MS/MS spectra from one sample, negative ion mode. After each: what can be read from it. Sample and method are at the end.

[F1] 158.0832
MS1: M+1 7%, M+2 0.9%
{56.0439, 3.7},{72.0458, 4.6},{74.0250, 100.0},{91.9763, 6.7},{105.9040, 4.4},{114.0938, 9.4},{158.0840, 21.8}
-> Best ion formula, uncertain: C7H12NO3-. RT = 1.4 min CE 53.
Peak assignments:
72.0458 C3H6NO-
74.0250 C2H4NO2-
158.0840 C7H12NO3- precursor

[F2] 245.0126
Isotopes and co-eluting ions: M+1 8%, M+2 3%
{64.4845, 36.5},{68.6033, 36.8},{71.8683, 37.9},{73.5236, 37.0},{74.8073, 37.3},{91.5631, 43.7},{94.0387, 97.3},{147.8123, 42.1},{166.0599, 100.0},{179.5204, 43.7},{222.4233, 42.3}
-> Ion formula C9H9O6S-; adduct and structure open. A better scan would help confirm this. Much of the strong signal is not assigned to this ion. RT = 0.9 min CE 53.

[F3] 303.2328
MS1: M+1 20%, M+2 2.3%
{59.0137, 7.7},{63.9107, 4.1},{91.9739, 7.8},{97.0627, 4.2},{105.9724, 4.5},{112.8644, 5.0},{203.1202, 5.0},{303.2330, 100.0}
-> Best ion formula, uncertain: C20H31O2-. A better scan would help confirm this. RT = 0.9 min CE 53.

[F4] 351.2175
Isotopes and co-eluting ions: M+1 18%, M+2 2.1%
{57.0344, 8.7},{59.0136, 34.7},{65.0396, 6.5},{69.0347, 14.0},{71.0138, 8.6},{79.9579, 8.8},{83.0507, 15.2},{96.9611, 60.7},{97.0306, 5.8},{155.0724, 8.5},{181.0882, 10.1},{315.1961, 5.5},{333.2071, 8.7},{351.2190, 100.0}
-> Likely formula C20H32O5 ([M-H]-, ion C20H31O5-). RT = 1.0 min CE 53.
Chance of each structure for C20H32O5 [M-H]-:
CCCCCC=CC=CC1CC(C(O)CC=CCCCC(=O)O)OO1, p=15%
something else, p=85%
Peak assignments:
57.0344 C3H5O-
59.0136 C2H3O2-
65.0396 C5H5-
69.0347 C4H5O-
71.0138 C3H3O2-
83.0507 C5H7O-
97.0306 C5H5O2-
155.0724 C8H11O3-
181.0882 C10H13O3-
333.2071 C20H29O4-
351.2190 C20H31O5- precursor

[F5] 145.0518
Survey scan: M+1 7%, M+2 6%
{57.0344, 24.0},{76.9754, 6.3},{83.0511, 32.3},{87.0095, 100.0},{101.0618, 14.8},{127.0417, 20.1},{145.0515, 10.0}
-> Best ion formula, uncertain: C6H9O4-. RT = 1.4 min CE 53.
Peak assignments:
57.0344 C3H5O-
83.0511 C5H7O-
87.0095 C3H3O3-
101.0618 C5H9O2-
145.0515 C6H9O4- precursor

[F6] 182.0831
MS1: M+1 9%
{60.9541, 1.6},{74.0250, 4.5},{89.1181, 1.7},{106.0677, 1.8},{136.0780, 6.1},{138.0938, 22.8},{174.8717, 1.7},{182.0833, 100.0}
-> Mass differences fit CO2 to 138.0938, CH2O2 to 136.0780. No confident formula. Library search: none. RT = 1.4 min CE 53.

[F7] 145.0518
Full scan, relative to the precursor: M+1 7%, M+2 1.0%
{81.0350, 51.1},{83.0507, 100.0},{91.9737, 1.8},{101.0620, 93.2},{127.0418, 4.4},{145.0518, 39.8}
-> Mass differences fit CO2 to 101.0620. No confident formula. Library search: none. RT = 1.0 min CE 53.

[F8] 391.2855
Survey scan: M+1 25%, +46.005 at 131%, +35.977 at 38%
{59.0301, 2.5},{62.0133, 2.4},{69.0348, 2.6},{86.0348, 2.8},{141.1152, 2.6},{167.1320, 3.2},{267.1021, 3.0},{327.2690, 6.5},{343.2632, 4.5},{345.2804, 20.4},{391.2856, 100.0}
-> Ion formula C24H39O4-; adduct and structure open. RT = 1.3 min CE 53.

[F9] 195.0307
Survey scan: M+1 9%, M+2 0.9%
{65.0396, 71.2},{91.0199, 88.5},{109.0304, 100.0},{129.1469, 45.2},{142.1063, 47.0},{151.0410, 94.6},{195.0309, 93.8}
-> Likely formula C9H8O5 ([M-H]-, ion C9H7O5-). RT = 1.3 min CE 53.
Chance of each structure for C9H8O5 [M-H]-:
(3-carboxyoxyphenyl) acetate, CC(=O)Oc1cccc(OC(=O)O)c1, p=16%
something else, p=84%
Peak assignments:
65.0396 C5H5-
109.0304 C6H5O2-
151.0410 C8H7O3-
195.0309 C9H7O5- precursor

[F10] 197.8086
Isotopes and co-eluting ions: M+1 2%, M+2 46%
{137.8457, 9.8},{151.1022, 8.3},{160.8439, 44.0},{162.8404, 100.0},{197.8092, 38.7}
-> Likely inorganic or metal-containing ion. RT = 1.1 min CE 53.

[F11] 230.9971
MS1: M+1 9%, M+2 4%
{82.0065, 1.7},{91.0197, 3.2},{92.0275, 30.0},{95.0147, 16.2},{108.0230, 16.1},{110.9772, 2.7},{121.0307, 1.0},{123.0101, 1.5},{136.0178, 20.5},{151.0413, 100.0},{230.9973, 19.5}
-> Best ion formula, uncertain: C8H7O6S-. RT = 1.5 min CE 53.
Chance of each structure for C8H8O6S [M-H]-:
methyl-4-hydroxybenzoate O-sulfate, COC(=O)c1ccc(OS(=O)(=O)O)cc1, p=22%
Vanillin-4-sulfate, COc1cc(C=O)ccc1OS(=O)(=O)O, p=4%
something else, p=74%
Peak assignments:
92.0275 C6H4O-•
95.0147 C5H3O2-
108.0230 C6H4O2-•
136.0178 C7H4O3-•
151.0413 C8H7O3-
230.9973 C8H7O6S- precursor

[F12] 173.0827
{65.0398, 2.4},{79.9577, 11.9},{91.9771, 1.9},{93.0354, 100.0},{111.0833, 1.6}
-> Likely formula C8H14O4 ([M-H]-, ion C8H13O4-). The spectrum may be mixed. RT = 1.1 min CE 53.
Peak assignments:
93.0354 C6H5O-

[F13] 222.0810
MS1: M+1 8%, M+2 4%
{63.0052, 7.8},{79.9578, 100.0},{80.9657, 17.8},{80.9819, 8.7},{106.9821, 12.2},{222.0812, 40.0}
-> Likely inorganic or metal-containing ion. RT = 1.1 min CE 53.

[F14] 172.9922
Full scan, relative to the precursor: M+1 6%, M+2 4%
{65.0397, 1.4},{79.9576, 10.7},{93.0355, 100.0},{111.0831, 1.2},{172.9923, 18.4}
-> Likely formula C6H6O4S ([M-H]-, ion C6H5O4S-). RT = 1.1 min CE 53.
Chance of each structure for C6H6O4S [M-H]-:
O-phenolsulfonic acid, O=S(=O)(O)c1ccccc1O, p=20%
Phenylsulfate, O=S(=O)(O)Oc1ccccc1, p=18%
Phenolsulfonic acid, O=S(=O)(O)c1ccc(O)cc1, p=9%
m-Phenolsulfonic acid, O=S(=O)(O)c1cccc(O)c1, p=9%
4-oxocyclohexa-1,5-diene-1-sulfonic acid, O=C1C=CC(S(=O)(=O)O)=CC1, p=8%
something else, p=36%
Peak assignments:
93.0355 C6H5O-
172.9923 C6H5O4S- precursor

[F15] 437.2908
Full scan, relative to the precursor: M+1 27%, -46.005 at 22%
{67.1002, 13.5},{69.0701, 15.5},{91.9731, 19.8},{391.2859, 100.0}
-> Best ion formula, uncertain: C25H41O6-. RT = 1.4 min CE 53.
Peak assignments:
391.2859 C24H39O4-

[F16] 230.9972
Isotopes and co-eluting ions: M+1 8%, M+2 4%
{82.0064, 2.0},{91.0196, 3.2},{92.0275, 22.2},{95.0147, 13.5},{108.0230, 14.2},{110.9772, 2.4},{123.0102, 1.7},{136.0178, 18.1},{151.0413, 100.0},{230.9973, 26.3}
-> Best ion formula, uncertain: C8H7O6S-. RT = 0.9 min CE 53.
Chance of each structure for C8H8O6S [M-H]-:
methyl-4-hydroxybenzoate O-sulfate, COC(=O)c1ccc(OS(=O)(=O)O)cc1, p=19%
Vanillin-4-sulfate, COc1cc(C=O)ccc1OS(=O)(=O)O, p=4%
something else, p=77%
Peak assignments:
92.0275 C6H4O-•
95.0147 C5H3O2-
108.0230 C6H4O2-•
136.0178 C7H4O3-•
151.0413 C8H7O3-
230.9973 C8H7O6S- precursor

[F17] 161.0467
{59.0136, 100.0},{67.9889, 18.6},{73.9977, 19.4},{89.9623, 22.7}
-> Best ion formula, uncertain: C7H5N4O-. RT = 1.5 min CE 53.
Chance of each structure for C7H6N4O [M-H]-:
Carbonyldiimidazole, O=C(n1ccnc1)n1ccnc1, p=26%
something else, p=74%

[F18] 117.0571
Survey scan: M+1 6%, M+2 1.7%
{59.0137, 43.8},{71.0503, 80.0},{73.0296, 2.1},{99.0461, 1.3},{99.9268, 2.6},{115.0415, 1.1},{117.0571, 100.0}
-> No confident formula. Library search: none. RT = 1.4 min CE 53.

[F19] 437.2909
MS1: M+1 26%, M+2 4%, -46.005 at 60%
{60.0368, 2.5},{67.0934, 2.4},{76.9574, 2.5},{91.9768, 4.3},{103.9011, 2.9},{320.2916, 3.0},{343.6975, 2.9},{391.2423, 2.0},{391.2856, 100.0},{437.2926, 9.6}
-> Best ion formula, uncertain: C25H41O6-. RT = 1.0 min CE 53.
Peak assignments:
391.2856 C24H39O4-
437.2926 C25H41O6- precursor

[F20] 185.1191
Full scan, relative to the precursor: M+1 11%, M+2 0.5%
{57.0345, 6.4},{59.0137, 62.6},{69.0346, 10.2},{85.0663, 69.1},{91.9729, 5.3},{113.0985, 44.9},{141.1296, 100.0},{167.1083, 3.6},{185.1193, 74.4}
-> Tentatively the lipid FA 10:1;O (C10H18O3, [M-H]-). RT = 1.0 min CE 53.
Peak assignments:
57.0345 C3H5O-
59.0137 C2H3O2-
69.0346 C4H5O-
85.0663 C5H9O-
113.0985 C7H13O-
141.1296 C9H17O-
185.1193 C10H17O3- precursor

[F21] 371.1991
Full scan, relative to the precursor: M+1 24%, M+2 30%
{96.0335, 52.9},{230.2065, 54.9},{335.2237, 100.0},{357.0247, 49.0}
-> Best ion formula, uncertain: C20H32ClO4-. RT = 1.3 min CE 53.

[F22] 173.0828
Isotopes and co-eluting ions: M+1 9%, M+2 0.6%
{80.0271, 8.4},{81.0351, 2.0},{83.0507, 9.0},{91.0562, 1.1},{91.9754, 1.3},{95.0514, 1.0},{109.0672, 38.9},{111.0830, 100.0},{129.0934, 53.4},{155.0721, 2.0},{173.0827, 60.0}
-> Mass differences fit CO2 to 129.0934, CH2O2 + H2O to 109.0672. No confident formula. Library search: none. RT = 1.5 min CE 53.

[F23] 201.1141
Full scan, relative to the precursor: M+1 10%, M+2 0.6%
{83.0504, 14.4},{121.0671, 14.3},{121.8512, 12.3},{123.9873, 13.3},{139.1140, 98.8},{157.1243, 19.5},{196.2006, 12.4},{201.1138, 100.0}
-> Mass differences fit CO2 to 157.1243. No confident formula. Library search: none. RT = 1.3 min CE 53.

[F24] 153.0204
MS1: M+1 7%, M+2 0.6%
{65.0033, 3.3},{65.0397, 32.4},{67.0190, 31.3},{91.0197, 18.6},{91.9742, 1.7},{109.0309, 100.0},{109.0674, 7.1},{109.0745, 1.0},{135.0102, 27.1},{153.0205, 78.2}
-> Likely formula C7H6O4 ([M-H]-, ion C7H5O4-). RT = 1.0 min CE 53.

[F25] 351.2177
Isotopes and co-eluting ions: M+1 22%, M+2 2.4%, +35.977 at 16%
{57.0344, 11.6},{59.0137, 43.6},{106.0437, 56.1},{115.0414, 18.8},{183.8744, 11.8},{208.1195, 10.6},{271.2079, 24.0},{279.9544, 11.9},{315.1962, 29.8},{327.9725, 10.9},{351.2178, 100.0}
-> Best ion formula, uncertain: C20H31O5-. RT = 1.4 min CE 53.
Chance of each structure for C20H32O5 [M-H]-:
CCC=CCC(O)C=CC1C(O)CC(=O)C1CCCCCCC(=O)O, p=11%
CCCCCC=CCC1C(=O)CC(O)C1C=CC(O)CCCC(=O)O, p=6%
something else, p=83%
Peak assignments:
57.0344 C3H5O-
59.0137 C2H3O2-
106.0437 C7H6O-•
115.0414 C5H7O3-
271.2079 C19H27O-
351.2178 C20H31O5- precursor

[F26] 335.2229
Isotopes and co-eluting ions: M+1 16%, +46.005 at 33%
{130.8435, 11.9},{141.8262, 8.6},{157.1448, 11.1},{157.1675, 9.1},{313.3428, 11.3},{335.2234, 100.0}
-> Best ion formula, uncertain: C20H31O4-. A better scan would help confirm this. RT = 1.4 min CE 53.

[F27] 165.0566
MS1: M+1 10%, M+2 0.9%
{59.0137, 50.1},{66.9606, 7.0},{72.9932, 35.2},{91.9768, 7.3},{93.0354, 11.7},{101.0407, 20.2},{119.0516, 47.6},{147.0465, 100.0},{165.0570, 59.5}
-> Mass differences fit H2O to 147.0465, CH2O2 to 119.0516, CH2O2 + H2O to 101.0407. No confident formula. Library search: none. RT = 1.4 min CE 53.

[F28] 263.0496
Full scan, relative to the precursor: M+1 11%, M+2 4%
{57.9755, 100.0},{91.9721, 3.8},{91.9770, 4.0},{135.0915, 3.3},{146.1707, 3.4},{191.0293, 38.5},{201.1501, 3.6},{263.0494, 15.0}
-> Likely formula C12H12N2O3S ([M-H]-, ion C12H11N2O3S-). A better scan would help confirm this. RT = 1.3 min CE 53.
Peak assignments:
57.9755 CNS-
191.0293 C9H7N2OS-
263.0494 C12H11N2O3S- precursor

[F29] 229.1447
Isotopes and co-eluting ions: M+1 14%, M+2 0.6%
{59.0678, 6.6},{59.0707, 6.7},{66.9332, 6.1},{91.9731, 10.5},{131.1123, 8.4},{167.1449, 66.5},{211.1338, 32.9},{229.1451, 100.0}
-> Likely formula C12H22O4 ([M-H]-, ion C12H21O4-). RT = 1.3 min CE 53.
Chance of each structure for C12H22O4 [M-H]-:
Dodecanedioic acid, O=C(O)CCCCCCCCCCC(=O)O, p=14%
something else, p=86%
Peak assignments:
167.1449 C11H19O-
211.1338 C12H19O3-
229.1451 C12H21O4- precursor

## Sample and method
Species: Rattus norvegicus
Mass spectrometer: Thermo Q Exactive Orbitrap
Time: 3 weeks treatment
Treatment: vehicle (saline)
Material: serum
Health: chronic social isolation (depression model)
Run details: group: Chronic social isolation; chromatography: HILIC; SeQuant ZIC-HILIC (150 x 2.1mm,5um)
Project: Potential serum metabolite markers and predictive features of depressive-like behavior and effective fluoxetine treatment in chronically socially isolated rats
